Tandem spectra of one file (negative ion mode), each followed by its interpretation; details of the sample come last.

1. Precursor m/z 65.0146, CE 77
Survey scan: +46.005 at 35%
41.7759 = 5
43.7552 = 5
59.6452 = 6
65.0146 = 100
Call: Composition C3HN2-; not identified further. This scan alone may not settle the call. Observed at 13.0 min.

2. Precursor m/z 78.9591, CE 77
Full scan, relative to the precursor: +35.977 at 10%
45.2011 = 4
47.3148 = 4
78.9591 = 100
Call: Ion formula probably CClO2-. This scan alone may not settle the call. Observed at 12.9 min.

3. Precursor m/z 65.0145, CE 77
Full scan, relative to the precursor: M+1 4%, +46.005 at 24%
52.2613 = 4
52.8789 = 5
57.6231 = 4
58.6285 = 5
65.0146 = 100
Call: Composition C3HN2-; not identified further. This scan alone may not settle the call. Observed at 13.1 min.

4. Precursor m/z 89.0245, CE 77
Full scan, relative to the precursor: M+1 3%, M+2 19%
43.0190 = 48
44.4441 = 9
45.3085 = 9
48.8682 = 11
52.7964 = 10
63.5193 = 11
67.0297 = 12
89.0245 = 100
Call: Composition C3H5O3-; not identified further. This scan alone may not settle the call. Observed at 13.0 min.

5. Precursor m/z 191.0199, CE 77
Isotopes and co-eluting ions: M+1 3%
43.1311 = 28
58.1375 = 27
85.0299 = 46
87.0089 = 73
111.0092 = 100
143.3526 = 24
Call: Likely Citric acid, O=C(O)CC(O)(CC(=O)O)C(=O)O or a close isomer (C6H8O7, [M-H]-). Observed at 12.9 min.
Fragment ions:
  111.0092 = C5H3O3- loss of CH4O4
  87.0089 = C3H3O3- loss of C3H4O4
  85.0299 = C4H5O2- loss of C2H2O5
Candidates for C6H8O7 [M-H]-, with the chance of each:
  Citric acid, O=C(O)CC(O)(CC(=O)O)C(=O)O: 0.44
  other: 0.56

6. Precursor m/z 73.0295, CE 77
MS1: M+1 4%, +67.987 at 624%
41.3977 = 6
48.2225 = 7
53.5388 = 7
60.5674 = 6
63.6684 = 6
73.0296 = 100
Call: Ion formula probably C3H5O2-. This scan alone may not settle the call. Observed at 13.0 min.

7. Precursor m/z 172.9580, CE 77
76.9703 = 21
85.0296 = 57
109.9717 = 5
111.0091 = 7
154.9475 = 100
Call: Likely inorganic or metal-containing ion. The spectrum may be mixed. Observed at 13.1 min.

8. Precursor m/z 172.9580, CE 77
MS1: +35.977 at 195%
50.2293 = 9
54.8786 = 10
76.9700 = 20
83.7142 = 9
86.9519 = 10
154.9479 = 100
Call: Composition C2H5O5S2-; not identified further. This scan alone may not settle the call. Observed at 12.9 min.
Fragment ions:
  154.9479 = C2H3O4S2- loss of H2O
  76.9700 = CHO2S- loss of CH4O3S

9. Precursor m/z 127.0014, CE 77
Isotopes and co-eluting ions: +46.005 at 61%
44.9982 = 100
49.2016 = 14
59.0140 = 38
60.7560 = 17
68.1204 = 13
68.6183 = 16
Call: Probably not a sample metabolite as such: salt cluster ion, C3H4O4Na-. Observed at 13.0 min.

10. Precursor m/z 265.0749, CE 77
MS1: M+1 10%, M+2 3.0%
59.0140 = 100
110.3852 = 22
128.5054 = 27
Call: Ion formula probably C10H17O6S-. This scan alone may not settle the call. Observed at 13.0 min.
Fragment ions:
  59.0140 = C2H3O2-

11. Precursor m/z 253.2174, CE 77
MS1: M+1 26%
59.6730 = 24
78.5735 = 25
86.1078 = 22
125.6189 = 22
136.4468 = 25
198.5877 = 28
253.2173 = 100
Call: Composition C16H29O2-; not identified further. This scan alone may not settle the call. Some main peaks are unassigned, so the spectrum may be mixed. Observed at 13.0 min.

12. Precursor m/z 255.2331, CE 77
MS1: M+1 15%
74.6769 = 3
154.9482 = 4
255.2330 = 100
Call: Composition C16H31O2-; not identified further. This scan alone may not settle the call. Observed at 13.0 min.

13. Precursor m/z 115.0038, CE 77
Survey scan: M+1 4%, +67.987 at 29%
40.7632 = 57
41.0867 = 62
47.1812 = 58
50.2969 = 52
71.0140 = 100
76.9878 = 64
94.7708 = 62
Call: Composition C4H3O4-; not identified further. This scan alone may not settle the call. Observed at 13.0 min.

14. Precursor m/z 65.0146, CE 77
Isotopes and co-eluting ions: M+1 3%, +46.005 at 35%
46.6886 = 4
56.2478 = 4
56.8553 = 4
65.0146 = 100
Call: Ion formula probably C3HN2-. This scan alone may not settle the call. Observed at 13.0 min.

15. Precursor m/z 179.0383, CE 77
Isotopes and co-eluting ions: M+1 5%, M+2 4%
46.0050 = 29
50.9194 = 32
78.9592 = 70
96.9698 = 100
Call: Likely inorganic or metal-containing ion. This scan alone may not settle the call. Observed at 13.0 min.

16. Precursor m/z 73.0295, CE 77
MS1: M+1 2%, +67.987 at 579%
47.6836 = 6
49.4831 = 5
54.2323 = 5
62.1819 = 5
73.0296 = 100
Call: Ion formula probably C3H5O2-. This scan alone may not settle the call. Observed at 13.0 min.

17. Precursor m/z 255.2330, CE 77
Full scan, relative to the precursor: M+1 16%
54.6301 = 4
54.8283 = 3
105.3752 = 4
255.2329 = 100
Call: Composition C16H31O2-; not identified further. This scan alone may not settle the call. Observed at 13.1 min.

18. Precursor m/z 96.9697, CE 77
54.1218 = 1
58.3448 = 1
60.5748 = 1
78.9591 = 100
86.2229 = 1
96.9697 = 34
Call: Ion formula probably CH2ClO3-. This scan alone may not settle the call. Observed at 13.0 min.
Fragment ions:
  96.9697 = CH2ClO3- precursor
  78.9591 = CClO2- loss of H2O
Candidates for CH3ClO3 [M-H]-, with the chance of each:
  chloromethanetriol, OC(O)(O)Cl: 0.30
  other: 0.70

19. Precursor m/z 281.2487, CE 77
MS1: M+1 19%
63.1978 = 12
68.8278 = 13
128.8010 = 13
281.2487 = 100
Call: Composition C18H33O2-; not identified further. This scan alone may not settle the call. Observed at 13.0 min.

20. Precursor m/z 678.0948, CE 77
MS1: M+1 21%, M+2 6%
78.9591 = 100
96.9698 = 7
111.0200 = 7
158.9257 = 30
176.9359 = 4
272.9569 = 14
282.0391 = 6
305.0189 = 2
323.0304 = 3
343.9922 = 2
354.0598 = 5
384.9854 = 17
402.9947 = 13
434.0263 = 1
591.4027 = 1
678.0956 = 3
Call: Likely UDP-N-acetylmuramic acid, CC(=O)NC1C(OP(=O)(O)OP(=O)(O)OCC2OC(n3ccc(=O)[nH]c3=O)C(O)C2O)OC(CO)C(O)C1OC(C)C(=O)O (C20H31N3O19P2, [M-H]-). Class: Pyrimidine nucleotides. Observed at 12.9 min.
Fragment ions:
  678.0956 = C20H30N3O19P2- precursor
  354.0598 = C11H17NO10P-
  282.0391 = C8H13NO8P-
  272.9569 = C5H7O9P2-
  111.0200 = C4H3N2O2-
  96.9698 = H2O4P- dihydrogen phosphate
  78.9591 = O3P- metaphosphate
Candidates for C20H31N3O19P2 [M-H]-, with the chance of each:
  UDP-N-acetylmuramic acid, CC(=O)NC1C(OP(=O)(O)OP(=O)(O)OCC2OC(n3ccc(=O)[nH]c3=O)C(O)C2O)OC(CO)C(O)C1OC(C)C(=O)O: 0.71
  CC(=O)NC1C(OP(=O)(O)OP(=O)(O)OCC2OC(n3ccc(=O)[nH]c3=O)C(O)C2O)OC(CO)C(O)C1OC(=O)CCO: 0.07
  other: 0.22

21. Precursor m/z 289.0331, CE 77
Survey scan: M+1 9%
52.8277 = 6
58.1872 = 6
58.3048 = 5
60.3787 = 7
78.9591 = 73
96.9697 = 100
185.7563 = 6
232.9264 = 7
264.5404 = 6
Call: C7H14O10P-; most likely C7H15O10P as [M-H]-. No structure assigned. This scan alone may not settle the call. Observed at 13.0 min.
Fragment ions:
  96.9697 = H2O4P- loss of C7H12O6
  78.9591 = O3P-
Candidates, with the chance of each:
  glycero-manno-heptose 7-phosphate, O=P(O)(O)OCC(O)C1OC(O)C(O)C(O)C1O as [M-H]-: 0.31
  glycero-manno-heptose 1-phosphate, O=P(O)(O)OC1OC(C(O)CO)C(O)C(O)C1O as [M-H]-: 0.06
  Sedoheptulose 7-phosphate, O=C(CO)C(O)C(O)C(O)C(O)COP(=O)(O)O as [M-H]-: 0.04
  Ribulose 5-phosphate, O=C(CO)C(O)C(O)COP(=O)(O)O as [M+CH3COO]-: 0.04
  other: 0.55

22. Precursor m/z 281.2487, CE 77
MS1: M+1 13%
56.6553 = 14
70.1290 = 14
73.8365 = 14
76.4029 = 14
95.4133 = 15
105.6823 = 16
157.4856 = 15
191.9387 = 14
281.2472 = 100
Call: Composition C18H33O2-; not identified further. This scan alone may not settle the call. Some main peaks are unassigned, so the spectrum may be mixed. Observed at 12.9 min.

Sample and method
Acquired on: Thermo Orbitrap Exploris 240
Run type: pooled QC
Run details: material: Bacterial cells
Dataset: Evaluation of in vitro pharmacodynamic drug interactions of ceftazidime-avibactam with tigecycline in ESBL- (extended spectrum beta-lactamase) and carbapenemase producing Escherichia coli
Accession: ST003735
